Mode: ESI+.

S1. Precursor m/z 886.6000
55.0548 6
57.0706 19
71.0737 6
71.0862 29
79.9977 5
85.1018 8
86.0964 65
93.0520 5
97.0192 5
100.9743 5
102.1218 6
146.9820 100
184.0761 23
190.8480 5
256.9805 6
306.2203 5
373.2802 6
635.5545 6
Small ions: 86.0964 C5H12N+, 85.1018 C6H13+, 71.0862 C5H11+, 57.0706 C4H9+, 55.0548 C4H7+. Formula: undetermined. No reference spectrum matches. It comes off at 6.4 min.

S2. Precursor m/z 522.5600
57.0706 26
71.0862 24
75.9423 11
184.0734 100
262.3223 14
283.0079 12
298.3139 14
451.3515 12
Small ions: 71.0862 C5H11+, 57.0706 C4H9+. Formula: undetermined. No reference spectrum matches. It comes off at 6.5 min.

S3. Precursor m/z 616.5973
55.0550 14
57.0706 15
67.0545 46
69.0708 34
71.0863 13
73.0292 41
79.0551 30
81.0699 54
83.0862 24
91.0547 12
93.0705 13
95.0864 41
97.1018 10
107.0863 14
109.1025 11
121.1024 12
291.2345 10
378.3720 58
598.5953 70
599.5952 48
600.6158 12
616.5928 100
Small ions: 107.0863 C8H11+, 97.1018 C7H13+, 95.0864 C7H11+, 93.0705 C7H9+, 91.0547 C7H7+, 83.0862 C6H11+, 81.0699 C6H9+, 79.0551 C6H7+, 73.0292 C3H5O2+, 71.0863 C5H11+, 69.0708 C5H9+, 67.0545 C5H7+, 57.0706 C4H9+, 55.0550 C4H7+. Formula: undetermined. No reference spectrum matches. It comes off at 6.6 min.

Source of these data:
Sample origin: Homo sapiens
Mass spectrometer: Q Exactive
Study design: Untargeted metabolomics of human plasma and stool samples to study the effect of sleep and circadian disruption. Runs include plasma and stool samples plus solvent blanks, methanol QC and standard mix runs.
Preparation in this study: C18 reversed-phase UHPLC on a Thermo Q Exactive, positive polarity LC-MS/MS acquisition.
Material: blood plasma
Method: C18 RP-UHPLC, positive mode, Q Exactive
Data set: ONR HumanStudy
Tags: Sleep
Repository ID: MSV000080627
